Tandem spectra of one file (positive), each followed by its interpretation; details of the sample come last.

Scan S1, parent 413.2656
83.046:13[C3H8NaO+] 85.026:11[C2H6NaO2+] 95.083:16 107.081:27 113.021:13[C3H6NaO3+] 119.082:100 120.997:7 131.083:13 135.075:9 135.114:12 136.082:11 138.127:7 144.099:11 191.176:7 223.159:10 315.229:8 319.197:8 337.201:11 345.241:9[C22H33O3+ loss of C2H5NaO] 359.213:7 371.691:8 377.274:8 381.269:7 393.274:8 400.785:9 405.796:8 411.255:16 413.264:68[precursor]
Assignment: Best ion formula, uncertain: C24H38NaO4+. Retention 388 s.

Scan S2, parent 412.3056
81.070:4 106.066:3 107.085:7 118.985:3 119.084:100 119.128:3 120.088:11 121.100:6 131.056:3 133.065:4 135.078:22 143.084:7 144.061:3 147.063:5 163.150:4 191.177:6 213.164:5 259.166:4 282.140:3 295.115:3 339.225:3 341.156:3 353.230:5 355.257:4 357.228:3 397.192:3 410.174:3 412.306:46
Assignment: Best ion formula, uncertain: C23H42NO5+. A better scan would help confirm this. Some main peaks are unassigned, so the spectrum may be mixed. Retention 389 s.

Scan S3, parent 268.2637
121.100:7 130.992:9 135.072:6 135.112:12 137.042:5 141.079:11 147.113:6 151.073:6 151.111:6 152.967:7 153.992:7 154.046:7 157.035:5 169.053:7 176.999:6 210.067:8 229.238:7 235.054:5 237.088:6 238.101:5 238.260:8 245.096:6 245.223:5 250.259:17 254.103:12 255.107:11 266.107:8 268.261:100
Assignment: Ion formula C17H34NO+; adduct and structure open. A better scan would help confirm this. Retention 393 s.

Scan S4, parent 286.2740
79.037:2 81.067:3 83.084:2 98.095:3 135.112:2 153.125:3 167.106:2 181.086:2 190.142:2 206.112:3 234.230:2 238.255:9 239.256:3 249.866:2 250.247:3 251.259:4 262.125:3 268.263:100[C17H34NO+ loss of H2O] 269.267:15 270.250:2 276.262:2 278.180:2 283.173:2
Assignment: Likely formula C17H35NO2 ([M+H]+, ion C17H36NO2+). A better scan would help confirm this. Retention 394 s.

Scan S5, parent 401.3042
119.085:6[C9H11+] 121.099:13 124.118:5 129.088:9 133.100:10[C10H13+] 145.101:7[C11H13+] 147.115:10 149.129:7 151.112:9[C10H15O+] 159.118:14 161.131:16[C12H17+] 162.134:8 173.132:9[C13H17+] 177.128:8 185.131:6[C14H17+] 187.152:10 199.145:6 213.168:13 221.162:7 223.168:5[C14H23O2+ loss of C12H18O] 289.217:5[C19H29O2+ loss of C7H12O] 305.246:7[C20H33O2+ loss of C6H8O] 319.236:8 337.253:17[C24H33O+ loss of C2H8O2] 355.262:25[C24H35O2+ loss of C2H6O] 383.294:100[C26H39O2+ loss of H2O] 384.301:7 401.304:68[precursor]
Assignment: [M+H-2H2O]+ of C26H44O5; a weak lead is CCOC(=O)CCC(C)C1CCC2C3C(O)C(O)C4CC(O)CCC4(C)C3CCC12C or something close to it. Retention 394 s.
Chance of each structure for C26H44O5 [M+H-2H2O]+: CCOC(=O)CCC(C)C1CCC2C3C(O)C(O)C4CC(O)CCC4(C)C3CCC12C: 40% | something else: 60%

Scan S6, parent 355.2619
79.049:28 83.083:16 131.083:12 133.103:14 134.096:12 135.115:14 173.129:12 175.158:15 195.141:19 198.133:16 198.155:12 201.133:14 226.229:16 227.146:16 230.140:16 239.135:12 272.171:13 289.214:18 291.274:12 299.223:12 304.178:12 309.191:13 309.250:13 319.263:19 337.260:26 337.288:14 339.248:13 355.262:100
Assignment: Ion formula C24H35O2+; adduct and structure open. A better scan would help confirm this. Some main peaks are unassigned, so the spectrum may be mixed. Retention 394 s.

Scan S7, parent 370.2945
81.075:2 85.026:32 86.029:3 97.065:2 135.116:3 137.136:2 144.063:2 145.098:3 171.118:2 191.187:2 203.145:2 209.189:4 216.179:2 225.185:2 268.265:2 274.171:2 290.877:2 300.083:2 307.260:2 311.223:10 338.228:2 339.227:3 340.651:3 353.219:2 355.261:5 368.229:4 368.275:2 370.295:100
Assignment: Ion formula C21H40NO4+; adduct and structure open. Retention 398 s.

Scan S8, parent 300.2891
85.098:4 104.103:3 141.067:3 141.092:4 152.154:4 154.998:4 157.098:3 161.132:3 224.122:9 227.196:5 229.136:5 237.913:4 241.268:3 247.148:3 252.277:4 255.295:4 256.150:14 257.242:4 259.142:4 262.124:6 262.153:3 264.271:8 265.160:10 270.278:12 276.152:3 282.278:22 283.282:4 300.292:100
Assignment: Losses from the precursor: H2O to 282.278, CH2O to 270.278. Retention 401 s.

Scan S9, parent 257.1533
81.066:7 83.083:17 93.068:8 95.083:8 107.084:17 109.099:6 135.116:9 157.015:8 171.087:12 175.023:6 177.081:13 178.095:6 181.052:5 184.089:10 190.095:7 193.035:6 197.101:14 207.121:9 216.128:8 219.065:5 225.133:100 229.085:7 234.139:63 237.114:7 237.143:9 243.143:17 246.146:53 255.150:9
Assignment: Fragments with one fitting formula: 135.116 C10H15+, 107.084 C8H11+. Retention 407 s.

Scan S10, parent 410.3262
147.113:3 149.134:3 163.145:4 177.164:2 187.148:3 195.135:4 201.163:3 207.134:2 215.177:6 229.195:3 261.182:7 275.201:6 321.257:4 329.249:3 339.232:3 339.269:7 355.261:7 356.266:3 357.279:100[C24H37O2+ loss of 2 H2O + NH3] 358.281:23 359.283:6 373.271:7 375.288:11[C24H39O3+ loss of H2O + NH3] 376.272:3 394.261:2 403.269:4 408.310:5 410.322:9[precursor]
Assignment: Likely ChenoDeoxyCholic acid, CC(CCC(=O)O)C1CCC2C3C(O)CC4CC(O)CCC4(C)C3CCC12C or a close isomer (C24H40O4, [M+NH4]+). Class: Steroids and steroid derivatives. A better scan would help confirm this. Retention 411 s.
Chance of each structure for C24H40O4 [M+NH4]+: Deoxycholic acid, CC(CCC(=O)O)C1CCC2C3CCC4CC(O)CCC4(C)C3CC(O)C12C: 30% | ChenoDeoxyCholic acid, CC(CCC(=O)O)C1CCC2C3C(O)CC4CC(O)CCC4(C)C3CCC12C: 8% | Hyodeoxycholic acid, CC(CCC(=O)O)C1CCC2C3CC(O)C4CC(O)CCC4(C)C3CCC12C: 8% | CC(CCC(=O)O)C1CCC2C3CCC4CC(O)CCC4(C)C3C(O)CC12C: 4% | something else: 50%

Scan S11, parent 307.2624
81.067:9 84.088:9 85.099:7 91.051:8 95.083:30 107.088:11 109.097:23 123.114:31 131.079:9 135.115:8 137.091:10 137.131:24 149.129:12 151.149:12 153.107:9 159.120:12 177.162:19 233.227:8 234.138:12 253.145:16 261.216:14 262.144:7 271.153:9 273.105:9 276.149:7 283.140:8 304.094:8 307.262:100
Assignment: Ion formula C20H35O2+; adduct and structure open. Some main peaks are unassigned, so the spectrum may be mixed. Retention 411 s.

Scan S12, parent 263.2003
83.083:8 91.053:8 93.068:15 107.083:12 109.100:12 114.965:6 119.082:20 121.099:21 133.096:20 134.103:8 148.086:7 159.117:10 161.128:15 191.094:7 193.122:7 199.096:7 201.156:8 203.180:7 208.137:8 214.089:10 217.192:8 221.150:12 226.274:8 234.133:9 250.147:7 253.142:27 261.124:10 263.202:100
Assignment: Fragments with one fitting formula: 159.117 C12H15+. Retention 412 s.

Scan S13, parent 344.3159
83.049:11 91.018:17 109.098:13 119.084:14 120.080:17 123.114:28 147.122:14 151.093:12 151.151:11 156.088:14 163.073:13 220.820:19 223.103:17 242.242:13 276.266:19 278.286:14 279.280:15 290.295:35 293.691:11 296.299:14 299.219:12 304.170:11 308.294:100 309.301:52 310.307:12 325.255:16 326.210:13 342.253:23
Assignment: Tentatively the lipid Cer 20:0;O2 (C20H41NO3, [M+H]+). Some main peaks are unassigned, so the spectrum may be mixed. Retention 413 s.

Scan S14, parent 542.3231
86.096:2 104.105:18 124.997:9 184.072:83[C5H15NO4P+] 185.074:4 258.113:3 337.237:3 498.495:2 524.311:4[C28H47NO6P+ loss of H2O] 525.310:2 539.234:2 540.309:5 542.324:100[precursor]
Assignment: Probably LPC 20:5, C28H48NO7P, as [M+H]+. Retention 415 s.

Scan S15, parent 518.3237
86.093:4 104.105:20 124.997:4 161.129:2 184.072:94[C5H15NO4P+] 185.076:10 195.067:3 237.055:3 252.267:7[C17H34N+] 261.232:3 264.266:13[C18H34N+] 265.268:6 282.269:4 311.259:4 335.260:3 336.190:2 351.273:3 381.233:6 449.261:6 457.239:2 461.206:3 471.294:3 471.315:2 501.300:17 502.299:6 515.316:2 516.310:6 518.325:100[precursor]
Assignment: Tentatively the lipid LPC 18:3 (C26H48NO7P, [M+H]+). A better scan would help confirm this. Retention 415 s.

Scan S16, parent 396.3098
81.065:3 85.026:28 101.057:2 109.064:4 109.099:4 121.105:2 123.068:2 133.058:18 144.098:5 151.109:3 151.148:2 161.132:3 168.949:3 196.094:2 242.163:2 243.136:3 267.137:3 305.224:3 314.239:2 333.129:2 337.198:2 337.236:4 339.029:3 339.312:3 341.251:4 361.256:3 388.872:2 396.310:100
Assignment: Best ion formula, uncertain: C23H42NO4+. Retention 415 s.

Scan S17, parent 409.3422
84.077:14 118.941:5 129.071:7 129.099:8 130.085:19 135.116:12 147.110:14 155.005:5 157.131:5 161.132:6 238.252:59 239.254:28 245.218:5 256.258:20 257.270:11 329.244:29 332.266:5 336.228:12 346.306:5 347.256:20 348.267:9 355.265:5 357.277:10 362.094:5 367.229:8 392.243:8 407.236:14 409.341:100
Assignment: Tentatively the lipid FA 18:2 amide of lysine (C24H44N2O3, [M+H]+). Retention 415 s.

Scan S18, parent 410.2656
84.080:6[C5H10N+] 129.101:8 130.084:8 133.097:3 147.110:9 150.942:2 155.010:4[C3H8O5P+] 156.080:2 198.054:2 225.164:3[C17H21+ loss of C2H20NO6P] 238.252:61[C16H32N+ loss of C3H9O6P] 239.253:7 247.815:2 256.263:12[C16H34NO+ loss of C3H7O5P] 265.330:2 294.842:3 329.246:19 330.251:3 336.229:2 338.191:3 347.254:6 348.256:3 355.269:2 357.275:5 367.220:4 392.252:8[C19H39NO5P+ loss of H2O] 408.205:3 410.265:100[precursor]
Assignment: Probably LPE O-14:1, C19H40NO6P, as [M+H]+. Retention 415 s.

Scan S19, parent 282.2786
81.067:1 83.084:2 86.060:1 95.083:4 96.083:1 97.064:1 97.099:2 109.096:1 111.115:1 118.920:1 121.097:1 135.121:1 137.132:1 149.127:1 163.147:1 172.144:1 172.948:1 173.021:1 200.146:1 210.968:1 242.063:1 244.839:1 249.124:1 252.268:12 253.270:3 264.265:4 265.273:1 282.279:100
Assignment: Ion formula C18H36NO+; adduct and structure open. Retention 420 s.

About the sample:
Species: Mus musculus
Mass spectrometer: maXis
Genotype: Iga knockout
Health: NASH, HCC, no IgA
Method: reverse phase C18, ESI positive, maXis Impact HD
Strain: C57Bl/6
Time: 11 months
Extract: ethanol-water (9:1)
Material: feces
Treatment: high-fat diet
Antibiotics: none
Title: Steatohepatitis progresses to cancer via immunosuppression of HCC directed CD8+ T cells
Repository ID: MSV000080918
